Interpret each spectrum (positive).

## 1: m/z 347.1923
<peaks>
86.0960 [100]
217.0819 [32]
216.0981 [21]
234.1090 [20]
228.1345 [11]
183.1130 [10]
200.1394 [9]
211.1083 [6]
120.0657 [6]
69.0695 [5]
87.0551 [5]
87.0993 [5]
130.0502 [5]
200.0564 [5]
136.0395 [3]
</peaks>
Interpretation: Tentatively Ile-Asn-Thr, CCC(C)C(N)C(=O)NC(CC(N)=O)C(=O)NC(C(=O)O)C(C)O or a related isomer (C14H26N4O6, [M+H]+). Class: Polypeptides. (p = 0.52). Elutes at 300 s.
Possible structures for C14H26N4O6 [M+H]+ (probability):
Ile-Asn-Thr, CCC(C)C(N)C(=O)NC(CC(N)=O)C(=O)NC(C(=O)O)C(C)O: 42%
Leu-Asn-Thr, CC(C)CC(N)C(=O)NC(CC(N)=O)C(=O)NC(C(=O)O)C(C)O: 7%
not listed: 51%
Assigned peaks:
234.1090 C8H16N3O5+ (loss of C6H11NO)
228.1345 C10H18N3O3+ (loss of C4H9NO3)
217.0819 C8H13N2O5+ (loss of C6H14N2O)
216.0981 C8H14N3O4+ (loss of C6H13NO2)
211.1083 C10H15N2O3+ (loss of C4H12N2O3)
200.1394 C9H18N3O2+ (loss of C5H9NO4)
200.0564 C8H10NO5+ (loss of C6H17N3O)
183.1130 C9H15N2O2+ (loss of C5H12N2O4)
130.0502 C5H8NO3+
120.0657 C4H10NO3+
87.0551 C3H7N2O+
86.0960 C5H12N+
69.0695 C5H9+

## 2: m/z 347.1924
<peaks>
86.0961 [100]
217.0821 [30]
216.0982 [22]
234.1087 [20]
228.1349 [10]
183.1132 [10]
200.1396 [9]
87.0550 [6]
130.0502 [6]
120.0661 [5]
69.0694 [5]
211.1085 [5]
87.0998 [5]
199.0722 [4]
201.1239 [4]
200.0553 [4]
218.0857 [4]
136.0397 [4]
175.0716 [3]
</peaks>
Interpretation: Tentatively Ile-Asn-Thr, CCC(C)C(N)C(=O)NC(CC(N)=O)C(=O)NC(C(=O)O)C(C)O or a related isomer (C14H26N4O6, [M+H]+). Class: Polypeptides. (p = 0.52). Elutes at 299 s.
Possible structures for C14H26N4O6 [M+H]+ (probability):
Ile-Asn-Thr, CCC(C)C(N)C(=O)NC(CC(N)=O)C(=O)NC(C(=O)O)C(C)O: 42%
Leu-Asn-Thr, CC(C)CC(N)C(=O)NC(CC(N)=O)C(=O)NC(C(=O)O)C(C)O: 7%
not listed: 51%
Assigned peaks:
234.1087 C8H16N3O5+ (loss of C6H11NO)
228.1349 C10H18N3O3+ (loss of C4H9NO3)
217.0821 C8H13N2O5+ (loss of C6H14N2O)
216.0982 C8H14N3O4+ (loss of C6H13NO2)
211.1085 C10H15N2O3+ (loss of C4H12N2O3)
200.1396 C9H18N3O2+ (loss of C5H9NO4)
199.0722 C8H11N2O4+ (loss of C6H16N2O2)
183.1132 C9H15N2O2+ (loss of C5H12N2O4)
130.0502 C5H8NO3+
120.0661 C4H10NO3+
87.0550 C3H7N2O+
86.0961 C5H12N+
69.0694 C5H9+

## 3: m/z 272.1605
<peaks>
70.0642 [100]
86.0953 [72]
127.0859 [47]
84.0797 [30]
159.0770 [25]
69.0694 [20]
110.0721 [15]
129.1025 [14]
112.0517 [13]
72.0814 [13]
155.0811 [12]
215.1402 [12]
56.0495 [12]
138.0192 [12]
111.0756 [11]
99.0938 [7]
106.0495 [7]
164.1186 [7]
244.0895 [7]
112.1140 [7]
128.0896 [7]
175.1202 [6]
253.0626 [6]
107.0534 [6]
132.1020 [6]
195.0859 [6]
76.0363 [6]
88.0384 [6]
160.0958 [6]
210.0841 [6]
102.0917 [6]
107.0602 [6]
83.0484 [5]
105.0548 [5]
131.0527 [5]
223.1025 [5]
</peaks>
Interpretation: Ion C12H22N3O4+, likely [M+H]+ of C12H21N3O4; structure open. This scan alone may not settle the call. (p = 0.77). Elutes at 298 s.
Assigned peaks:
215.1402 C10H19N2O3+ (loss of C2H3NO)
164.1186 C9H14N3+ (loss of C3H8O4)
159.0770 C6H11N2O3+ (loss of C6H11NO)
155.0811 C7H11N2O2+ (loss of C5H11NO2)
138.0192 C6H4NO3+ (loss of C6H18N2O)
132.1020 C6H14NO2+ (loss of C6H8N2O2)
129.1025 C6H13N2O+ (loss of C6H9NO3)
127.0859 C6H11N2O+ (loss of C6H11NO3)
110.0721 C5H8N3+ (loss of C7H14O4)
107.0602 C6H7N2+ (loss of C6H15NO4)
106.0495 C3H8NO3+ (loss of C9H14N2O)
105.0548 C4H9O3+ (loss of C8H13N3O)
102.0917 C5H12NO+ (loss of C7H10N2O3)
88.0384 C3H6NO2+ (loss of C9H16N2O2)
83.0484 C5H7O+ (loss of C7H15N3O3)
72.0814 C4H10N+
70.0642 C4H8N+
69.0694 C5H9+
56.0495 C3H6N+

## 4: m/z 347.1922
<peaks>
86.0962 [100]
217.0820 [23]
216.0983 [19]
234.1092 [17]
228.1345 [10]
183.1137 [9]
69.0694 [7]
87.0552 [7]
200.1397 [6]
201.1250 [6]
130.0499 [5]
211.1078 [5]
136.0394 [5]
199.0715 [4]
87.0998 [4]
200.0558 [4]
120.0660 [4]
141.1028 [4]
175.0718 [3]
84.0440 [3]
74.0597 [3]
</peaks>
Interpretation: Tentatively Ile-Asn-Thr, CCC(C)C(N)C(=O)NC(CC(N)=O)C(=O)NC(C(=O)O)C(C)O or a related isomer (C14H26N4O6, [M+H]+). Class: Polypeptides. (p = 0.52). Elutes at 299 s.
Possible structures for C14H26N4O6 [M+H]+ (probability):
Ile-Asn-Thr, CCC(C)C(N)C(=O)NC(CC(N)=O)C(=O)NC(C(=O)O)C(C)O: 42%
Leu-Asn-Thr, CC(C)CC(N)C(=O)NC(CC(N)=O)C(=O)NC(C(=O)O)C(C)O: 7%
not listed: 51%
Assigned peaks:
234.1092 C8H16N3O5+ (loss of C6H11NO)
228.1345 C10H18N3O3+ (loss of C4H9NO3)
217.0820 C8H13N2O5+ (loss of C6H14N2O)
216.0983 C8H14N3O4+ (loss of C6H13NO2)
211.1078 C10H15N2O3+ (loss of C4H12N2O3)
200.1397 C9H18N3O2+ (loss of C5H9NO4)
200.0558 C8H10NO5+ (loss of C6H17N3O)
199.0715 C8H11N2O4+ (loss of C6H16N2O2)
183.1137 C9H15N2O2+ (loss of C5H12N2O4)
136.0394 C7H6NO2+
130.0499 C5H8NO3+
120.0660 C4H10NO3+
87.0552 C3H7N2O+
86.0962 C5H12N+
69.0694 C5H9+

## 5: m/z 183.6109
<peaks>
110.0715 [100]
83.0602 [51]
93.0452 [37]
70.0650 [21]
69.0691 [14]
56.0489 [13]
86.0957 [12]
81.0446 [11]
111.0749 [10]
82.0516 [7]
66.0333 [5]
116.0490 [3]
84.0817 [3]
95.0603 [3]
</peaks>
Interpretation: No confident match or formula. Elutes at 299 s.

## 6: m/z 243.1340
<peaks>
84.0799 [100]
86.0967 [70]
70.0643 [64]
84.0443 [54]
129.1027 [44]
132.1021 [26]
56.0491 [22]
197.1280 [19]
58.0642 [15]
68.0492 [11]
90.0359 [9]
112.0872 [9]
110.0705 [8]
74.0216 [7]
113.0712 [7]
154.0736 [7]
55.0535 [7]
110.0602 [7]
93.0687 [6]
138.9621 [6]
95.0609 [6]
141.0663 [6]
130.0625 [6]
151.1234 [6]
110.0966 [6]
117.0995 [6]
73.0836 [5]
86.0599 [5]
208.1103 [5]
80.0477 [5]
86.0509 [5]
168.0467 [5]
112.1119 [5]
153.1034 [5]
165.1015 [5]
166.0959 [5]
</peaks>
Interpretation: Ion C11H19N2O4+, likely [M+H]+ of C11H18N2O4; structure open. Class: Carboxylic acids and derivatives. (p = 0.84). Elutes at 300 s.
Possible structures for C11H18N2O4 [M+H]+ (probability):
Pyroglutamylleucine, CC(C)CC(NC(=O)C1CCC(=O)N1)C(=O)O: 16%
CC1OC(=O)C(C(C)C)N(C)C(=O)CNC1=O (in silico): 5%
2-[(5-oxopyrrolidine-2-carbonyl)amino]hexanoic acid, CCCCC(NC(=O)C1CCC(=O)N1)C(=O)O: 3%
not listed: 76%
Assigned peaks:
197.1280 C10H17N2O2+ (loss of CH2O2)
165.1015 C9H13N2O+ (loss of C2H6O3)
151.1234 C9H15N2+ (loss of C2H4O4)
141.0663 C6H9N2O2+ (loss of C5H10O2)
132.1021 C6H14NO2+ (loss of C5H5NO2)
129.1027 C6H13N2O+ (loss of C5H6O3)
113.0712 C5H9N2O+ (loss of C6H10O3)
112.1119 C7H14N+ (loss of C4H5NO4)
110.0966 C7H12N+ (loss of C4H7NO4)
110.0602 C6H8NO+ (loss of C5H11NO3)
95.0609 C5H7N2+ (loss of C6H12O4)
86.0967 C5H12N+ (loss of C6H7NO4)
86.0599 C4H8NO+ (loss of C7H11NO3)
84.0799 C5H10N+ (loss of C6H9NO4)
84.0443 C4H6NO+ (loss of C7H13NO3)
70.0643 C4H8N+ (loss of C7H11NO4)
68.0492 C4H6N+ (loss of C7H13NO4)
58.0642 C3H8N+ (loss of C8H11NO4)
56.0491 C3H6N+ (loss of C8H13NO4)
55.0535 C4H7+ (loss of C7H12N2O4)

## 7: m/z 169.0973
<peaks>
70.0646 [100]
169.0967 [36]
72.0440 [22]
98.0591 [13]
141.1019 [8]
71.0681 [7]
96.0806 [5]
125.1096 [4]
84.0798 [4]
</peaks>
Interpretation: Tentatively Cyclo(-Ala-Pro), CC1N=C(O)C2CCCN2C1=O (C8H12N2O2, [M+H]+). This scan alone may not settle the call. (p = 0.65). Elutes at 300 s.
Possible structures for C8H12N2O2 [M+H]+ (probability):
Cyclo(-Ala-Pro), CC1N=C(O)C2CCCN2C1=O: 65%
not listed: 35%
Assigned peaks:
169.0967 C8H13N2O2+ (precursor)
141.1019 C7H13N2O+ (loss of CO)
98.0591 C5H8NO+ (loss of C3H5NO)
96.0806 C6H10N+ (loss of C2H3NO2)
72.0440 C3H6NO+ (loss of C5H7NO)
70.0646 C4H8N+ (loss of C4H5NO2)

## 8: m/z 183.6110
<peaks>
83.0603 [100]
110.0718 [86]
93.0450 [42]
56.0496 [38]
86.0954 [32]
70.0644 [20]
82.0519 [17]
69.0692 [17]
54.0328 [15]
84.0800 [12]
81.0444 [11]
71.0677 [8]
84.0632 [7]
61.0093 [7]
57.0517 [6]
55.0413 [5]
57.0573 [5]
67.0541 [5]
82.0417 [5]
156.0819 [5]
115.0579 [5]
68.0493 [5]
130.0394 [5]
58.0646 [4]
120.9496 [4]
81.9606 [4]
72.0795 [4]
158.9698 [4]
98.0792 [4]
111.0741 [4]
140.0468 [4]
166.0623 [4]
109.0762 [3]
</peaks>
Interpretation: No confident match or formula. Elutes at 297 s.

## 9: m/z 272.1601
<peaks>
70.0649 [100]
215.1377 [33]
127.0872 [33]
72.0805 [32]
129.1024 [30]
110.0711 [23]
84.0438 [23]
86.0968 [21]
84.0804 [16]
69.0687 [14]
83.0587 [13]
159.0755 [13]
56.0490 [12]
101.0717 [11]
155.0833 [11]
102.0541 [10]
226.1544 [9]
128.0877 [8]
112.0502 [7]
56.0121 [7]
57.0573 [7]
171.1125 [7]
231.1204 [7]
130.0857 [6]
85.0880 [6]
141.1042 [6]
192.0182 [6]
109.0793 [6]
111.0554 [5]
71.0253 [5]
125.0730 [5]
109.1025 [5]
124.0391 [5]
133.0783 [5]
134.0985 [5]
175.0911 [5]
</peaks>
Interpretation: Ion C12H22N3O4+, likely [M+H]+ of C12H21N3O4; structure open. Class: Carboxylic acids and derivatives. (p = 0.78). Elutes at 297 s.
Possible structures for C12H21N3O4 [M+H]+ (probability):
Pro-Gly-Val, CC(C)C(NC(=O)CNC(=O)C1CCCN1)C(=O)O: 8%
CCC(NC(=O)C(C)NC(=O)C1CCCN1)C(=O)O (in silico): 4%
not listed: 88%
Assigned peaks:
226.1544 C11H20N3O2+ (loss of CH2O2)
171.1125 C8H15N2O2+ (loss of C4H7NO2)
159.0755 C6H11N2O3+ (loss of C6H11NO)
130.0857 C6H12NO2+ (loss of C6H10N2O2)
129.1024 C6H13N2O+ (loss of C6H9NO3)
127.0872 C6H11N2O+ (loss of C6H11NO3)
124.0391 C6H6NO2+ (loss of C6H16N2O2)
112.0502 C4H6N3O+ (loss of C8H16O3)
111.0554 C5H7N2O+ (loss of C7H15NO3)
110.0711 C5H8N3+ (loss of C7H14O4)
102.0541 C4H8NO2+ (loss of C8H14N2O2)
101.0717 C4H9N2O+ (loss of C8H13NO3)
86.0968 C5H12N+ (loss of C7H10N2O4)
84.0804 C5H10N+ (loss of C7H12N2O4)
84.0438 C4H6NO+ (loss of C8H16N2O3)
72.0805 C4H10N+
70.0649 C4H8N+
56.0490 C3H6N+
56.0121 C2H2NO+

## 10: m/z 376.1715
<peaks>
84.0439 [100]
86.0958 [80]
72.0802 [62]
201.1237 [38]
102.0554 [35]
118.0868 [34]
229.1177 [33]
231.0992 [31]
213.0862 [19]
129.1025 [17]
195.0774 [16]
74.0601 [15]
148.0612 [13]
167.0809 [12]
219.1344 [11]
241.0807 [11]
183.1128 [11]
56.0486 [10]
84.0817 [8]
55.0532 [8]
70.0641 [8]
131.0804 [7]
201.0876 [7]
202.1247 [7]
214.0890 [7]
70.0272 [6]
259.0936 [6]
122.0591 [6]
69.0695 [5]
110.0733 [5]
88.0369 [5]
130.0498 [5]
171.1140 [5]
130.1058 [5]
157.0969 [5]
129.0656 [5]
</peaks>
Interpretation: Tentatively Glu-Glu-Val, CC(C)C(NC(=O)C(CCC(=O)O)NC(=O)C(N)CCC(=O)O)C(=O)O or a related isomer (C15H25N3O8, [M+H]+). (p = 0.52). Elutes at 296 s.
Possible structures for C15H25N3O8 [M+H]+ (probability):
Glu-Glu-Val, CC(C)C(NC(=O)C(CCC(=O)O)NC(=O)C(N)CCC(=O)O)C(=O)O: 36%
not listed: 64%
Assigned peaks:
259.0936 C10H15N2O6+ (loss of C5H11NO2)
229.1177 C10H17N2O4+ (loss of C5H9NO4)
219.1344 C9H19N2O4+ (loss of C6H7NO4)
213.0862 C9H13N2O4+ (loss of C6H13NO4)
201.1237 C9H17N2O3+ (loss of C6H9NO5)
201.0876 C8H13N2O4+ (loss of C7H13NO4)
195.0774 C9H11N2O3+ (loss of C6H15NO5)
183.1128 C9H15N2O2+ (loss of C6H11NO6)
167.0809 C8H11N2O2+
157.0969 C7H13N2O2+
148.0612 C5H10NO4+
130.0498 C5H8NO3+
129.1025 C6H13N2O+
129.0656 C5H9N2O2+
122.0591 C7H8NO+
118.0868 C5H12NO2+
102.0554 C4H8NO2+
86.0958 C5H12N+
84.0817 C5H10N+
84.0439 C4H6NO+
74.0601 C3H8NO+
72.0802 C4H10N+
69.0695 C5H9+
56.0486 C3H6N+

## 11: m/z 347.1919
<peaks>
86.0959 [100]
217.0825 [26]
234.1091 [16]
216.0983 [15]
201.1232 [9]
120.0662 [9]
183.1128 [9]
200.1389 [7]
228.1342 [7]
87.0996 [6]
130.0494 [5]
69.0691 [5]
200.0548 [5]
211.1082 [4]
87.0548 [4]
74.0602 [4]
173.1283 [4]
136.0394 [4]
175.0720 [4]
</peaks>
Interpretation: Tentatively Ile-Asn-Thr, CCC(C)C(N)C(=O)NC(CC(N)=O)C(=O)NC(C(=O)O)C(C)O or a related isomer (C14H26N4O6, [M+H]+). Class: Polypeptides. (p = 0.52). Elutes at 298 s.
Possible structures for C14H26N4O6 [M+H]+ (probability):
Ile-Asn-Thr, CCC(C)C(N)C(=O)NC(CC(N)=O)C(=O)NC(C(=O)O)C(C)O: 42%
Leu-Asn-Thr, CC(C)CC(N)C(=O)NC(CC(N)=O)C(=O)NC(C(=O)O)C(C)O: 7%
not listed: 51%
Assigned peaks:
234.1091 C8H16N3O5+ (loss of C6H11NO)
228.1342 C10H18N3O3+ (loss of C4H9NO3)
217.0825 C8H13N2O5+ (loss of C6H14N2O)
216.0983 C8H14N3O4+ (loss of C6H13NO2)
211.1082 C10H15N2O3+ (loss of C4H12N2O3)
201.1232 C9H17N2O3+ (loss of C5H10N2O3)
200.1389 C9H18N3O2+ (loss of C5H9NO4)
200.0548 C8H10NO5+ (loss of C6H17N3O)
183.1128 C9H15N2O2+ (loss of C5H12N2O4)
173.1283 C8H17N2O2+ (loss of C6H10N2O4)
130.0494 C5H8NO3+
120.0662 C4H10NO3+
87.0548 C3H7N2O+
86.0959 C5H12N+
74.0602 C3H8NO+
69.0691 C5H9+

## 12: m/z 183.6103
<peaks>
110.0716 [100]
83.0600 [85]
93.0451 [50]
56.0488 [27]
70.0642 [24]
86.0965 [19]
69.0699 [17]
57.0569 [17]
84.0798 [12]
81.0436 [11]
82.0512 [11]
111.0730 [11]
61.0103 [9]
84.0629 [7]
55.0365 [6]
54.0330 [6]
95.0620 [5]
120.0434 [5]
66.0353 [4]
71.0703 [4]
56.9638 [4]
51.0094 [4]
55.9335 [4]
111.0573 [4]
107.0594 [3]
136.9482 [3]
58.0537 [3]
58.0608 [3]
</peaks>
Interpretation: Not annotated. Elutes at 299 s.

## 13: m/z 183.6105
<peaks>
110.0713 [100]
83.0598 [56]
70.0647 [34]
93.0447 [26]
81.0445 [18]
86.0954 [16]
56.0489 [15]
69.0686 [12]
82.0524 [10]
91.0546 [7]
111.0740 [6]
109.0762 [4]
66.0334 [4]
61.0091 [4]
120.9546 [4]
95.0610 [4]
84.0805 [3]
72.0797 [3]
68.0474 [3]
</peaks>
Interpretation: No confident match or formula. Elutes at 300 s.

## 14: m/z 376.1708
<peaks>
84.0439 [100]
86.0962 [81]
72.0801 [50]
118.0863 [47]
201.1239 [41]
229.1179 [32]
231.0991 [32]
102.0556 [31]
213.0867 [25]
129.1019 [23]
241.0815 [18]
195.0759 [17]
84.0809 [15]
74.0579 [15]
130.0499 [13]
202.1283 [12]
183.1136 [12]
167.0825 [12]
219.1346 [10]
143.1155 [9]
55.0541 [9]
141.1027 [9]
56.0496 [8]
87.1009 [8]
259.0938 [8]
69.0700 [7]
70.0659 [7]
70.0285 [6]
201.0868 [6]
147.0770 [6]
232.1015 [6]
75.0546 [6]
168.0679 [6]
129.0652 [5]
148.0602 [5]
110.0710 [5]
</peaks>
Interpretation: Tentatively Glu-Glu-Val, CC(C)C(NC(=O)C(CCC(=O)O)NC(=O)C(N)CCC(=O)O)C(=O)O or a related isomer (C15H25N3O8, [M+H]+). Class: Polypeptides. (p = 0.54). Elutes at 296 s.
Possible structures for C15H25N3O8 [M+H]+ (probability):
Glu-Glu-Val, CC(C)C(NC(=O)C(CCC(=O)O)NC(=O)C(N)CCC(=O)O)C(=O)O: 54%
not listed: 46%
Assigned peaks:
259.0938 C10H15N2O6+ (loss of C5H11NO2)
241.0815 C10H13N2O5+ (loss of C5H13NO3)
229.1179 C10H17N2O4+ (loss of C5H9NO4)
219.1346 C9H19N2O4+ (loss of C6H7NO4)
213.0867 C9H13N2O4+ (loss of C6H13NO4)
201.1239 C9H17N2O3+ (loss of C6H9NO5)
201.0868 C8H13N2O4+ (loss of C7H13NO4)
195.0759 C9H11N2O3+ (loss of C6H15NO5)
183.1136 C9H15N2O2+ (loss of C6H11NO6)
167.0825 C8H11N2O2+
148.0602 C5H10NO4+
147.0770 C5H11N2O3+
141.1027 C7H13N2O+
130.0499 C5H8NO3+
129.1019 C6H13N2O+
129.0652 C5H9N2O2+
118.0863 C5H12NO2+
110.0710 C5H8N3+
102.0556 C4H8NO2+
86.0962 C5H12N+
84.0809 C5H10N+
84.0439 C4H6NO+
75.0546 C2H7N2O+
72.0801 C4H10N+
70.0659 C4H8N+
70.0285 C3H4NO+
69.0700 C5H9+
56.0496 C3H6N+
55.0541 C4H7+

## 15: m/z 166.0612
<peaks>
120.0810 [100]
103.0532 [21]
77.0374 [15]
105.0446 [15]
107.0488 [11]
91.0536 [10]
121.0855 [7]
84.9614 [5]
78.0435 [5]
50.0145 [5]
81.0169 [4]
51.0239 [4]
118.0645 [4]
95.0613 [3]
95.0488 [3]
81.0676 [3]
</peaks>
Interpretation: Low-mass fragments fit 105.0446 C6H5N2+, 91.0536 C7H7+. Elutes at 295 s.

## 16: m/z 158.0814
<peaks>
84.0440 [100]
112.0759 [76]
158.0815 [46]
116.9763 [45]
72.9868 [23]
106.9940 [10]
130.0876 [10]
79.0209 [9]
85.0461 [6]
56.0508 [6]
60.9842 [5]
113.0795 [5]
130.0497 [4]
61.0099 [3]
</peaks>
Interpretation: Ion C7H12NO3+, likely [M+H]+ of C7H11NO3; structure open. (p = 0.73). Elutes at 295 s.
Possible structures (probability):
1-ethyl-5-oxopyrrolidine-2-carboxylic acid, CCN1C(=O)CCC1C(=O)O as [M+H]+: 8%
2-(ethylamino)pentanedioic acid, CCNC(CCC(=O)O)C(=O)O as [M+H-H2O]+: 3%
not listed: 89%
Assigned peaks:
158.0815 C7H12NO3+ (precursor)
112.0759 C6H10NO+ (loss of CH2O2)
84.0440 C4H6NO+ (loss of C3H6O2)

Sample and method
Source: Pseudomonas aeruginosa
Acquired on: timsTOF Pro
Material: bacterial cell pellet
Medium: LB medium
Strain: isolate ESP088
Method: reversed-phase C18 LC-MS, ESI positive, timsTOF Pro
Time: grown to OD600 about 2
Extract: methanol
Study: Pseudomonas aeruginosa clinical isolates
Keywords: Pseudomonas aeruginosa
Accession: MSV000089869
